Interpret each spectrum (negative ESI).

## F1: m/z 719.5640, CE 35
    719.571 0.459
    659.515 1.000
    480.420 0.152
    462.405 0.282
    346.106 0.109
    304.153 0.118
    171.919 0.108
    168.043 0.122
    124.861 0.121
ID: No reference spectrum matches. Tentative formulas, best first: C39H80N2O7P-, score 0.09. Observed at 5.4 min.

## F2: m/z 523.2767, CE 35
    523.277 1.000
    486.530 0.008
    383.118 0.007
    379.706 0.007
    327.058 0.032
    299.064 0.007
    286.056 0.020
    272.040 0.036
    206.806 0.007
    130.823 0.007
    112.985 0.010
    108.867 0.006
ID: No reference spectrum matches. Tentative formulas, best first: C25H39N4O8-, score 0.09. Observed at 5.5 min.

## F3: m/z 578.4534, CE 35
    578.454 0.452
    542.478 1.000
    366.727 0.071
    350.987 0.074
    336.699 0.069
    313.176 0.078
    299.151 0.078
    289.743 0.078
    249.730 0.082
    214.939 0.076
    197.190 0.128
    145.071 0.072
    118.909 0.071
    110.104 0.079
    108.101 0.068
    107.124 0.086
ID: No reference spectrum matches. Tentative formulas, best first: C32H65ClNO5-, score 0.09. Mass differences fit HCl to 542.478. Observed at 5.7 min.

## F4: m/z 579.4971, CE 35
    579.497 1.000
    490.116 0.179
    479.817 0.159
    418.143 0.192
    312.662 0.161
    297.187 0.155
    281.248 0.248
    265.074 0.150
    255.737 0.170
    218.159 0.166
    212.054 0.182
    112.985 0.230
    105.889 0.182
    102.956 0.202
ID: Ion formula C36H67O5-; adduct and structure open. This scan alone may not settle the call. Much of the strong signal is not assigned to this ion. The spectrum may be mixed. Observed at 5.6 min.

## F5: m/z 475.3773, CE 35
    475.377 1.000 = precursor
    457.366 0.188 = C30H49O3- loss of H2O
    431.387 0.275 = C29H51O2- loss of CO2
    288.064 0.020
    269.107 0.021
    186.929 0.027
    115.097 0.017
    107.036 0.022
    90.118 0.021
    69.912 0.020
ID: Ion formula probably C30H51O4-. Observed at 5.0 min.
Candidates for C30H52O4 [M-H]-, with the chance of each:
CCC(CCC(C)C1CCC2C3C(CCC12C)C1(C)CCCCC1CC3(O)O)C(C)CC(=O)O (0.16)
CC(C)CCCC(C)C1CCC2(C)C3CCC(C(C)(C)C(=O)O)C(C)(CC(=O)O)C3CCC12C (0.05)
not listed (0.79)

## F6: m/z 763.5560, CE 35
    717.551 1.000 = C39H78N2O7P- loss of CH2O2
    627.518 0.057
    536.441 0.094 = C29H63NO5P-
    506.430 0.331 = C28H61NO4P-
    488.419 0.296 = C28H59NO3P-
    397.243 0.077
    336.325 0.045 = C22H42NO-
    186.123 0.048
    168.113 0.051
    116.071 0.053 = C5H10NO2-
ID: Ion formula C40H80N2O9P-; adduct and structure open. This scan alone may not settle the call. Observed at 5.0 min.

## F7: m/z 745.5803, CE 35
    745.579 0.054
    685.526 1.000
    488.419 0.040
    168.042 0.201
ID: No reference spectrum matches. Tentative formulas, best first: C41H82N2O7P-, score 0.14. The spectrum may be mixed. Observed at 5.4 min.

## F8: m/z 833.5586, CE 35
    833.557 0.099 = precursor
    771.027 0.068
    719.564 0.246
    687.104 0.069
    480.414 0.074
    462.403 0.078
    399.408 0.068 = C23H51N4O-
    366.278 0.064
    320.879 0.060
    258.169 0.072
    222.821 0.067
    112.985 1.000 = C2H2NaO4-
    107.062 0.040 = C6H7N2-
ID: Ion formula probably C43H78N4NaO10-. This ion alone may not settle the call. Observed at 5.4 min.

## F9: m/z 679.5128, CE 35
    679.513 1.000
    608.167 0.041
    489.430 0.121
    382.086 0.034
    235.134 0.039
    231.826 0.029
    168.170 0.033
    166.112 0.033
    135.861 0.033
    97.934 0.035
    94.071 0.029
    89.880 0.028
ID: Ion formula C40H71O8-; adduct and structure open. This scan alone may not settle the call. Observed at 5.2 min.

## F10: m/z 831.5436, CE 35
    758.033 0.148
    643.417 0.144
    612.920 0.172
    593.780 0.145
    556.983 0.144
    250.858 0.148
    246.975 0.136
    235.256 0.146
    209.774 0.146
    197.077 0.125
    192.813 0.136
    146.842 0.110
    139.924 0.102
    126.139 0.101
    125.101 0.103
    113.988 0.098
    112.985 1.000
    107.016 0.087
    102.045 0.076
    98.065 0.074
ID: Ion formula probably C41H81N2NaO11P-. This ion alone may not settle the call. Much of the strong signal is not assigned to this ion. Observed at 5.0 min.

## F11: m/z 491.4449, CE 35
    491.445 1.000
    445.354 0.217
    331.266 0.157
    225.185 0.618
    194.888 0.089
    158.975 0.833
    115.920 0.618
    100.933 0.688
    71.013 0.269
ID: Ion formula probably C32H59O3-. Much of the strong signal is not assigned to this ion. The spectrum may be mixed. Observed at 5.2 min.

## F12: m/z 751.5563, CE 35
    705.551 1.000 = C40H73N4O6- loss of CH2O2
    510.425 0.139
    480.415 0.292
    462.404 0.308 = C28H52N3O2-
    411.259 0.057 = C20H35N4O5-
    310.310 0.044 = C20H40NO-
    186.123 0.044 = C8H16N3O2-
    168.113 0.059 = C8H14N3O-
    116.071 0.042 = C5H10NO2-
ID: Ion formula probably C41H75N4O8-. Observed at 5.1 min.

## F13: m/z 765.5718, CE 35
    719.566 1.000 = C41H75N4O6- loss of CH2O2
    510.425 0.193
    480.414 0.329 = C28H54N3O3-
    462.404 0.318 = C28H52N3O2-
    425.274 0.058 = C21H37N4O5-
    310.309 0.040 = C20H40NO-
    186.123 0.043 = C8H16N3O2-
    168.113 0.061 = C8H14N3O-
    130.086 0.060 = C6H12NO2-
ID: Ion formula probably C42H77N4O8-. Observed at 5.4 min.

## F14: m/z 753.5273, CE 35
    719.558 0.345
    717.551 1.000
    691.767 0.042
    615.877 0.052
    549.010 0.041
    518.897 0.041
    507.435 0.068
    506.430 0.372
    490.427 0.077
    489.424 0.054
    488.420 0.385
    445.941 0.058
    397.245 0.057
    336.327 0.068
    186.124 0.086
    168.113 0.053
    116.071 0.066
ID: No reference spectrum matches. Formula: undetermined. Mass differences fit HCl to 717.551. Observed at 4.9 min.

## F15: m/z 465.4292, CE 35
    465.430 1.000 = precursor
    440.730 0.066
    370.788 0.073
    363.802 0.064
    349.889 0.063
    321.842 0.066
    227.200 0.076 = C14H27O2-
    225.185 0.211 = C14H25O2-
    199.169 0.590 = C12H23O2-
    78.027 0.061
ID: C30H57O3-; most likely C30H58O3 as [M-H]-. No structure assigned. This scan alone may not settle the call. Observed at 5.1 min.
Candidates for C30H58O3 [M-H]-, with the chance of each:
16-hydroxyhexadecyl (Z)-tetradec-9-enoate, CCCCC=CCCCCCCCC(=O)OCCCCCCCCCCCCCCCCO (0.14)
[(Z,12R)-12-hydroxyoctadec-9-enyl] dodecanoate, CCCCCCCCCCCC(=O)OCCCCCCCCC=CCC(O)CCCCCC (0.09)
tetradecanoyl hexadecanoate, CCCCCCCCCCCCCCCC(=O)OC(=O)CCCCCCCCCCCCC (0.04)
CCCCCCCCCCCCCCCC(O)C(C=O)C(=O)CCCCCCCCCCC (in silico) (0.03)
not listed (0.70)

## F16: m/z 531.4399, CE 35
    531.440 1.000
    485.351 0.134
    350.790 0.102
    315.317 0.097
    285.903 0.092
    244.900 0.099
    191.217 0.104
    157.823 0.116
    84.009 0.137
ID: Ion formula C34H59O4-; adduct and structure open. This scan alone may not settle the call. The spectrum may be mixed. Observed at 5.5 min.

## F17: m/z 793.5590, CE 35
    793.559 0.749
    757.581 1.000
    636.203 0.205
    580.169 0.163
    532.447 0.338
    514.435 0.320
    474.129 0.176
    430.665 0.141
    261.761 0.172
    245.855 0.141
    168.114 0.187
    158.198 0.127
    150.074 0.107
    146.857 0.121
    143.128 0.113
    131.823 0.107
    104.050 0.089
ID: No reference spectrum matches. Formula: undetermined. Mass differences fit HCl to 757.581. Observed at 5.3 min.

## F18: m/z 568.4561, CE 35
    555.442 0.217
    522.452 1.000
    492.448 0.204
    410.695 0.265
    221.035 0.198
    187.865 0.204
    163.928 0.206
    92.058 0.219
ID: Ion formula probably C33H62NO6-. Much of the strong signal is not assigned to this ion. The spectrum may be mixed. Observed at 5.7 min.

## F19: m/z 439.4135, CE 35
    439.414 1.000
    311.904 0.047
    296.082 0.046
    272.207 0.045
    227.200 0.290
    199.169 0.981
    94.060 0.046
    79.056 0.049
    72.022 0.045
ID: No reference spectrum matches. Tentative formulas, best first: C28H55O3-, score 0.83. The first would be C28H56O3 as [M-H]-. Under C28H55O3-: peaks explained: 227.200 C14H27O2-, 199.169 C12H23O2-, 79.056 C6H7-. Observed at 4.9 min.

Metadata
Sample origin: Homo sapiens
Mass spectrometer: Obitrap ID-X Tribrid
Sample: time: 834 days post-mortem; decomposition stage: Skeletonised; material: tibial bone; clinical group: deceased body donor; method: HILIC, negative ESI, metabolomics
Dataset: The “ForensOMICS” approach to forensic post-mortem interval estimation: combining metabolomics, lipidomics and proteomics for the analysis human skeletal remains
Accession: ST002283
